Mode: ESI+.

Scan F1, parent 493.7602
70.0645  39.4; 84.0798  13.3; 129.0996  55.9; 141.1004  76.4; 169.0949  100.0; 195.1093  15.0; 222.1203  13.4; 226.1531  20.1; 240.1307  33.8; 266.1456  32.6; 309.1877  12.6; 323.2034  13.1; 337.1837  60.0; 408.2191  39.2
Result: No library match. Formula: undetermined. By mass alone: 84.0798 C5H10N+, 70.0645 C4H8N+. RT = 3.2 min

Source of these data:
Source given for the study: food metagenome
Instrument: maXis
Material: food
Extract: ethanol-water
Method: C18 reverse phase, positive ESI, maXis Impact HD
Dataset: GFOP - Food - Plate1-26;28
